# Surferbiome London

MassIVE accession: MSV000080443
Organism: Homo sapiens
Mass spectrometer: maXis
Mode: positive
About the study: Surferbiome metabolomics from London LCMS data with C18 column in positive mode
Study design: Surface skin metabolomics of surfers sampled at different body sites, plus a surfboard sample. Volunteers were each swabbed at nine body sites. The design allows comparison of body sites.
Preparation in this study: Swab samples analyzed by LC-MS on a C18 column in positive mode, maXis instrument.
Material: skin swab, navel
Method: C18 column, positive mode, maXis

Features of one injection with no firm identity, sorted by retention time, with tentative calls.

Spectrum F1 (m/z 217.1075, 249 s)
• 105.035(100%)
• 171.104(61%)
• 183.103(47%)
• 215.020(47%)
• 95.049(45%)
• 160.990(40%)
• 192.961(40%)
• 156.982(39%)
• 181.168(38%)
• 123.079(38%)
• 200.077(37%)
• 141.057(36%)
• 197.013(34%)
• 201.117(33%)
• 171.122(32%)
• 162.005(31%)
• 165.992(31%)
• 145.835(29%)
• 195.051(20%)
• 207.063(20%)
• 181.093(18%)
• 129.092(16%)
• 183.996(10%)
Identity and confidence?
Tentative composition C10H17O5+. The call may need more than this one scan. Some main peaks are unassigned, so the spectrum may be mixed.

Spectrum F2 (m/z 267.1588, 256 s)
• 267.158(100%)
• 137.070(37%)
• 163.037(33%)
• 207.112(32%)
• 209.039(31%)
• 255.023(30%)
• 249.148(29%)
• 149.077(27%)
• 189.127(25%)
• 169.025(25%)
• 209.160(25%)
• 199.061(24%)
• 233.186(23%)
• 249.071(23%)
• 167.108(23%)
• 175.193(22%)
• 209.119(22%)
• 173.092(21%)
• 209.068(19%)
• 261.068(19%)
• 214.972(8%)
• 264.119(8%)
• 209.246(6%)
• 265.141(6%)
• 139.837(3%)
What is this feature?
The ion is C15H23O4+. This scan alone may not settle the call. Some main peaks are unassigned, so the spectrum may be mixed.

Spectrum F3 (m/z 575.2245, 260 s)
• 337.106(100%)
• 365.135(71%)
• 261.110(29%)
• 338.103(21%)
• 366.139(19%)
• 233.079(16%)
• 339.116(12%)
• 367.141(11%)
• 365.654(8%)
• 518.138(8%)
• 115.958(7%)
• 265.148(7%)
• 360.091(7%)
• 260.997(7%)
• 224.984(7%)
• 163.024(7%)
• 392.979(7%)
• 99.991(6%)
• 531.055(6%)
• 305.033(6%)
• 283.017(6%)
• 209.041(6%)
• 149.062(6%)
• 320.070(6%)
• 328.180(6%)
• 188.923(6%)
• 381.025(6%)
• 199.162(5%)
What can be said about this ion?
Candidate ion formulas, none certain: C28H35N2O11+, score 0.09. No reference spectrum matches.

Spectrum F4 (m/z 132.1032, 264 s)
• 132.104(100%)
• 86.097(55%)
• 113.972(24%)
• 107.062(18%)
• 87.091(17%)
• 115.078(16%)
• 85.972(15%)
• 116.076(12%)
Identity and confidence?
Neutral losses: CH2O2 to 86.097. Fragments with one fitting formula: 86.097 C5H12N+. Often a marker: 86.097 (leucine or isoleucine immonium); isomers are possible. No formula scored well. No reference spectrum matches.

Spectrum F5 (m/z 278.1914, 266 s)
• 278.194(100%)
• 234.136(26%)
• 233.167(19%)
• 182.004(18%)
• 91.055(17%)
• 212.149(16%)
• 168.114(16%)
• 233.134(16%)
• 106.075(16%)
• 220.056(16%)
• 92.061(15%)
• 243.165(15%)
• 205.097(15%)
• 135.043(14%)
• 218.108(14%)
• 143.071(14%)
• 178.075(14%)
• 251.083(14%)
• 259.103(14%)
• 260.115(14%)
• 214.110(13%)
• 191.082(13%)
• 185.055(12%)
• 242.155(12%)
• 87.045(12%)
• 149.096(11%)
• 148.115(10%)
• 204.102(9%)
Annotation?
Neutral losses: CH3NO to 233.167. No formula scored well. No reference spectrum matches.

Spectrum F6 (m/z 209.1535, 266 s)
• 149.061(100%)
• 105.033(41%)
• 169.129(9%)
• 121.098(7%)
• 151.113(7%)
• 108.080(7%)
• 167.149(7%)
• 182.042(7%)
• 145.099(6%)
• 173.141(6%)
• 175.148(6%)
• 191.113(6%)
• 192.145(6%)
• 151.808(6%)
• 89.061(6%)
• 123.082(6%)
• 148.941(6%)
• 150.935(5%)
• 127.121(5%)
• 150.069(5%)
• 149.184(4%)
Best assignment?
Tentative composition C13H21O2+. This scan alone may not settle the call. Some main peaks are unassigned, so the spectrum may be mixed.

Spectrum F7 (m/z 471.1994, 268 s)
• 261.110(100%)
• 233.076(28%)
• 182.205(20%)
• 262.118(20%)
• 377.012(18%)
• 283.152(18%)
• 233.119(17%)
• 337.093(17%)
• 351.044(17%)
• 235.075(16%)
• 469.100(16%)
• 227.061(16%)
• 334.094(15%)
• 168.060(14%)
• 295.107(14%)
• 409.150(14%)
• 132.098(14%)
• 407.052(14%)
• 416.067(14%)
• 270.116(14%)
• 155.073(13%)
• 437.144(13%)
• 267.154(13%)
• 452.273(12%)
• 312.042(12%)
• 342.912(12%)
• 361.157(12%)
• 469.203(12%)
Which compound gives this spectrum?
Tentative composition C24H32NaO8+. This scan alone may not settle the call. Some main peaks are unassigned, so the spectrum may be mixed.

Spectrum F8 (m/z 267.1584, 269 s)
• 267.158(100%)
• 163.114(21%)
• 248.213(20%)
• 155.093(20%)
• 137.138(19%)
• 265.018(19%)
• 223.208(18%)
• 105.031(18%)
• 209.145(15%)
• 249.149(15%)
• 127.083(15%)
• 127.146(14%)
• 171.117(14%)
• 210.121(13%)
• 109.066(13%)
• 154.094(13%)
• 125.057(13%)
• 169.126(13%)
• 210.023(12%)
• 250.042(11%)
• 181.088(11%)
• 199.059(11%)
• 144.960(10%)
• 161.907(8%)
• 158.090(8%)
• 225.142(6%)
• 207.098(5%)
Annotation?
Tentative composition C15H23O4+. This scan alone may not settle the call. Some main peaks are unassigned, so the spectrum may be mixed.

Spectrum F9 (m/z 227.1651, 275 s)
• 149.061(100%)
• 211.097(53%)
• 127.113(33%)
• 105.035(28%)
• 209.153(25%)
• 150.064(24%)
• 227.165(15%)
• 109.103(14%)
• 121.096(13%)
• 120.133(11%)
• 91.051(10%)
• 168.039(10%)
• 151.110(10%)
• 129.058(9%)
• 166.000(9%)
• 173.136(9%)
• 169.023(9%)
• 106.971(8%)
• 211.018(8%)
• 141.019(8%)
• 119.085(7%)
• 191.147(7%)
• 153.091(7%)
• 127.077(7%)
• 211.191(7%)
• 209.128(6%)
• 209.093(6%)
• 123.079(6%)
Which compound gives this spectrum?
Tentative composition C13H23O3+. This scan alone may not settle the call. Some main peaks are unassigned, so the spectrum may be mixed.

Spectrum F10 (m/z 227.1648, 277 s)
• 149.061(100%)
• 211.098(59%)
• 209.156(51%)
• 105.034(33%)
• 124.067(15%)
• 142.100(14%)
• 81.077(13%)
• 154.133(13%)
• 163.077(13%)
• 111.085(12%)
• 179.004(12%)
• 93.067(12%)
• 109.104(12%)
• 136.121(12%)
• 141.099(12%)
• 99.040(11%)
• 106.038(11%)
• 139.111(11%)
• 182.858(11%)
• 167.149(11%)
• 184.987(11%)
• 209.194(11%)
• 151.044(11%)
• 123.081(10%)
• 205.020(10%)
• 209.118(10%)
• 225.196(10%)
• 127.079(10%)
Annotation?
Tentative composition C13H23O3+. This scan alone may not settle the call. Some main peaks are unassigned, so the spectrum may be mixed.

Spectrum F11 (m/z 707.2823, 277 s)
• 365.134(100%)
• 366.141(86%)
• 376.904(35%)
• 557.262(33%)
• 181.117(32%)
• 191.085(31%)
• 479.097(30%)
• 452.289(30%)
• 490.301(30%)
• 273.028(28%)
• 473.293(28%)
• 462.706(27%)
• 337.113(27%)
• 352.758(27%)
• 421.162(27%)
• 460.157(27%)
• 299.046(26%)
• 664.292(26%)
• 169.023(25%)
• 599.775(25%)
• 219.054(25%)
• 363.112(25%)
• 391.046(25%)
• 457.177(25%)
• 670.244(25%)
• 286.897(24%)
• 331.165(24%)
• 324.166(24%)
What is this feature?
Tentative composition C40H44NaO10+. This ion alone may not settle the call.

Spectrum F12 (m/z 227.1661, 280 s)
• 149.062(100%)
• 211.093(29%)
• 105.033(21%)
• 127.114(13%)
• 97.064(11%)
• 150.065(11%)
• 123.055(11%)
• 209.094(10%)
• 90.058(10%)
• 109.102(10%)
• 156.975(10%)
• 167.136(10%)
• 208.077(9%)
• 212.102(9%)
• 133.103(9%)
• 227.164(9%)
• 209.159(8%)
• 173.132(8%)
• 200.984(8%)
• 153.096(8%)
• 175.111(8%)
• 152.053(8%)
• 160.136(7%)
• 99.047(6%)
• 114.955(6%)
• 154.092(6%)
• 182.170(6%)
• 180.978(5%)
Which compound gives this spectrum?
Fragments with one fitting formula: 173.132 C13H17+, 109.102 C8H13+. No formula scored well. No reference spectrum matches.

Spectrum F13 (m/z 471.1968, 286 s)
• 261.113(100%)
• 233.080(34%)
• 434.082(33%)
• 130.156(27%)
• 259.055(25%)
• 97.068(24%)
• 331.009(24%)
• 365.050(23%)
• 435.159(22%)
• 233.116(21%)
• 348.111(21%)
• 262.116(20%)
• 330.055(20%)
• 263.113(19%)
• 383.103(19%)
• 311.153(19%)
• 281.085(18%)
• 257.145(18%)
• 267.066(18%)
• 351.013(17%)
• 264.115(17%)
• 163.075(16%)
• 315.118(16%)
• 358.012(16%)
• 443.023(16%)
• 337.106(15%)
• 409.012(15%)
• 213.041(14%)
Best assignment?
Tentative composition C24H32NaO8+. This scan alone may not settle the call. Some main peaks are unassigned, so the spectrum may be mixed.

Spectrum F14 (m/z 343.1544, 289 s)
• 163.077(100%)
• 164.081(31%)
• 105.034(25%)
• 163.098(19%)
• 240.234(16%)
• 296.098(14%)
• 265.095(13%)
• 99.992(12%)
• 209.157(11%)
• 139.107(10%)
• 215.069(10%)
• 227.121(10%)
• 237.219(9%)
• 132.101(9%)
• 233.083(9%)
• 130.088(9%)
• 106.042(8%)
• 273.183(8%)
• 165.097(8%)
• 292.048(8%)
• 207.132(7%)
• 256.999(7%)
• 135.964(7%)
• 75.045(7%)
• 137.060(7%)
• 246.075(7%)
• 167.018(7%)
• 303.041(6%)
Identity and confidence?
The ion is C20H23O5+. Some main peaks are unassigned, so the spectrum may be mixed.

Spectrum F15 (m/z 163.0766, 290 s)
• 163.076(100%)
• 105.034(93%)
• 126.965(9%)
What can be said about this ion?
The ion is C10H11O2+. This scan alone may not settle the call.
